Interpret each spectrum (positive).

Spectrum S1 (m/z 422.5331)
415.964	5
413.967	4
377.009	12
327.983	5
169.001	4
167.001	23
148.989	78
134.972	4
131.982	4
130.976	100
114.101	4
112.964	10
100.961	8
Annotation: Likely inorganic or metal-containing ion. Estimated probability 0.80. Retention time: 0.1 min.

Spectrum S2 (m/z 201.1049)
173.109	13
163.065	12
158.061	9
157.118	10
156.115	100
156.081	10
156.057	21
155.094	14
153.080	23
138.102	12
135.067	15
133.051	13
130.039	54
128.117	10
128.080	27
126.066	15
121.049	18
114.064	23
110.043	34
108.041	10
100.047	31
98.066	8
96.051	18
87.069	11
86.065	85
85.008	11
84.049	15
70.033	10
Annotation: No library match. No confident formula. Losses from the precursor: CO to 173.109. Fragments with one fitting formula: 138.102 C7H12N3+. Retention time: 0.6 min.

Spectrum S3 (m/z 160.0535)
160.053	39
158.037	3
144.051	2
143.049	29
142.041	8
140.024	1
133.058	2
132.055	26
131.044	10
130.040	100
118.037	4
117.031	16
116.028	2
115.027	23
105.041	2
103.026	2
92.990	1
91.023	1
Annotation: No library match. No confident formula. Retention time: 0.6 min.

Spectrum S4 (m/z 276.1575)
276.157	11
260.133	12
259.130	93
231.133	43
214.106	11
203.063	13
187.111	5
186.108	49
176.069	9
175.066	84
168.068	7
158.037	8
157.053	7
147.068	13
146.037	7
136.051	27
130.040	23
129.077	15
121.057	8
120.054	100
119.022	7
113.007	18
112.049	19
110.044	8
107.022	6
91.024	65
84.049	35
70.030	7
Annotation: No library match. No confident formula. Losses from the precursor: NH3 to 259.130. Retention time: 0.7 min.

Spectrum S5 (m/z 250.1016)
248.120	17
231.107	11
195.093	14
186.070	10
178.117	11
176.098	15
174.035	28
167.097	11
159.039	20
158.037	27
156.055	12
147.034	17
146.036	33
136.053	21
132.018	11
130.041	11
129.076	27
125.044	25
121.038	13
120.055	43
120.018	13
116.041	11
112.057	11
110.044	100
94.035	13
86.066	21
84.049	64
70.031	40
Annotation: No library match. No confident formula. Fragments with one fitting formula: 120.055 C6H6N3+. Retention time: 0.8 min.

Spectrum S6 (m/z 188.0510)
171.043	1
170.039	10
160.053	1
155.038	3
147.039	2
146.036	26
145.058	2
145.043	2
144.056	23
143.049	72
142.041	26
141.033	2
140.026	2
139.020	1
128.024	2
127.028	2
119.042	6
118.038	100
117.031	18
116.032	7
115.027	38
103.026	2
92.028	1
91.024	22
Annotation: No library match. No confident formula. Losses from the precursor: H2O to 170.039. Retention time: 0.9 min.

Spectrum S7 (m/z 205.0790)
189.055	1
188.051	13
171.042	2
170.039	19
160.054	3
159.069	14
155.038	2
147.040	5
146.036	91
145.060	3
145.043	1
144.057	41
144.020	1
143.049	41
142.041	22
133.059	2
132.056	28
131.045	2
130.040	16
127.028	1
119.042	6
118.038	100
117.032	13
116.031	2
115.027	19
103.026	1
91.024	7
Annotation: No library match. No confident formula. Losses from the precursor: NH3 to 188.051. Retention time: 0.9 min.

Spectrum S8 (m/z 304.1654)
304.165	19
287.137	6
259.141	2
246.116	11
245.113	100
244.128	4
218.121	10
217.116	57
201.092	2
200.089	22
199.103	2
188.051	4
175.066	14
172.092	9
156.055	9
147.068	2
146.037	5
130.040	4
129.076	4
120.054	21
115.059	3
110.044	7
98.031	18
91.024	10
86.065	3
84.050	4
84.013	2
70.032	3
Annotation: Likely magnesium adduct ion: MgC14H29O3Cl+. Estimated probability 0.91. Retention time: 1.0 min.

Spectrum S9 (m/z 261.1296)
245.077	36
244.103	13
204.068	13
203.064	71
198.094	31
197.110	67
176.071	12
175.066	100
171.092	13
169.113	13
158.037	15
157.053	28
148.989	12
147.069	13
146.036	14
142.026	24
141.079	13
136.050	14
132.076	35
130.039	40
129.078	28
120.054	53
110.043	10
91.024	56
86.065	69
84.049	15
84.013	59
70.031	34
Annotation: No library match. No confident formula. Losses from the precursor: NH3 to 244.103. Retention time: 1.2 min.

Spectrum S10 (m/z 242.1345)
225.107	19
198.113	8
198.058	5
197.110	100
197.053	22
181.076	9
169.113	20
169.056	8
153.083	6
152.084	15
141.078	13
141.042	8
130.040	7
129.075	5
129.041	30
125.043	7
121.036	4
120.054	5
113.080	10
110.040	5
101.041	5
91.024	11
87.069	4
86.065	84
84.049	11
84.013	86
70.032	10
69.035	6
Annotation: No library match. No confident formula. Losses from the precursor: NH3 to 225.107. Retention time: 1.3 min.

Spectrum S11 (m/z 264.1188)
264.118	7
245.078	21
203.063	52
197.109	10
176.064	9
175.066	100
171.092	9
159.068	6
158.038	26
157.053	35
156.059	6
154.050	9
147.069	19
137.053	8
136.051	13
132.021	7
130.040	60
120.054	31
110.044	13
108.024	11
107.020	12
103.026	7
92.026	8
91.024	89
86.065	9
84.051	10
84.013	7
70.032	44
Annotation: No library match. No confident formula. Fragments with one fitting formula: 171.092 C11H11N2+, 154.050 C7H8NO3+. Retention time: 1.3 min.

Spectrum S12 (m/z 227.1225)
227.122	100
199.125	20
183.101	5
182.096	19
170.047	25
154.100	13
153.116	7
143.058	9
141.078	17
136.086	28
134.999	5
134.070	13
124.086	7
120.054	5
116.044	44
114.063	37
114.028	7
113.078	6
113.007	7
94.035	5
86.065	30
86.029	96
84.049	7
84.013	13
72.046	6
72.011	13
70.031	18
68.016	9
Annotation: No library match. No confident formula. Retention time: 1.3 min.

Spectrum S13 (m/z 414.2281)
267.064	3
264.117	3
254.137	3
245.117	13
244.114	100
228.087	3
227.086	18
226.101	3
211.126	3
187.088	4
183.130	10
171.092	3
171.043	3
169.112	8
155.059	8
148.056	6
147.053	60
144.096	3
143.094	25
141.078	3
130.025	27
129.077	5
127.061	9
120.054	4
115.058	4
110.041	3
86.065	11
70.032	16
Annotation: Likely magnesium adduct ion: MgC18H36N3O4S+. Estimated probability 0.63. Retention time: 1.5 min.

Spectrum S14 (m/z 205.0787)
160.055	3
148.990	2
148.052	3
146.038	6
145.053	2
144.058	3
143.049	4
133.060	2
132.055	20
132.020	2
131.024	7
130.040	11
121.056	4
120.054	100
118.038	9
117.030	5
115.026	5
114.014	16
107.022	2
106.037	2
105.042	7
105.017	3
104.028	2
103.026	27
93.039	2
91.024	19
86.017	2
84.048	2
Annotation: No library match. No confident formula. Losses from the precursor: C3H9NO2 to 114.014. Retention time: 1.5 min.

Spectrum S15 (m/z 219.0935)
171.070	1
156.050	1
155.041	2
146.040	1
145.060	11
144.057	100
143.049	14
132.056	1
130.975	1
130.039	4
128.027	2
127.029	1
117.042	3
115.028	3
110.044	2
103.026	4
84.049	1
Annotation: Likely inorganic or metal-containing ion. A better scan would help confirm this. Estimated probability 0.78. Retention time: 1.7 min.

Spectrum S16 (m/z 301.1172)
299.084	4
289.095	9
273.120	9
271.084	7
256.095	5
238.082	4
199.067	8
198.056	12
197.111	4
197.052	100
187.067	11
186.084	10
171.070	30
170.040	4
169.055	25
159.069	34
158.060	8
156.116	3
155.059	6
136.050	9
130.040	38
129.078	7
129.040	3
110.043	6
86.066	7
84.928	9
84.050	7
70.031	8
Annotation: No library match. No confident formula. Fragments with one fitting formula: 136.050 C6H6N3O+, 130.040 C7H4N3+. Retention time: 1.8 min.

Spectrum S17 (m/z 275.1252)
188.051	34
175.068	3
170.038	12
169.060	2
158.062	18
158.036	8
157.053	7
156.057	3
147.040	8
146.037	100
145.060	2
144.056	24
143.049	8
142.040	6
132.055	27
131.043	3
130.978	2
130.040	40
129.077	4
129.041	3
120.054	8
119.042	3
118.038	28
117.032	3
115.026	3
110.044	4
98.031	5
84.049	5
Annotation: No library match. No confident formula. Fragments with one fitting formula: 144.056 C8H6N3+, 132.055 C7H6N3+, 130.040 C7H4N3+. Retention time: 2.1 min.

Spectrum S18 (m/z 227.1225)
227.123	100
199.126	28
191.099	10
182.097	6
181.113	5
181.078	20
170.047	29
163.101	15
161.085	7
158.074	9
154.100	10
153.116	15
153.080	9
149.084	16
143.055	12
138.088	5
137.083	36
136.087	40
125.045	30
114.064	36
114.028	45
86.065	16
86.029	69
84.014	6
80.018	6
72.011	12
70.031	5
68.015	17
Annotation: The ion at 114.064 would be the monomer if this is a proton-bound dimer. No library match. No confident formula. Retention time: 2.2 min.

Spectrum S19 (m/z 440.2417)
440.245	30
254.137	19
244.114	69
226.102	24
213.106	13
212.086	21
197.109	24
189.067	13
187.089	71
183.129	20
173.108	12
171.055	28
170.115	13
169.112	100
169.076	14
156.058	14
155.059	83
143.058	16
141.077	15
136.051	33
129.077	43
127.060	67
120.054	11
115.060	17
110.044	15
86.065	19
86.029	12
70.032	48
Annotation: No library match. No confident formula. Fragments with one fitting formula: 141.077 C5H9N4O+. Retention time: 2.3 min.

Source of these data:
Organism or sample type: Micrococcus sp.
Instrument: impact HD
Sample metadata: setting: human skin isolate; extract: SPE HLB, 100% MeOH elution; medium: TSB; material: culture extract of skin isolate
Dataset: Human Skin Microbiome Isolates
Repository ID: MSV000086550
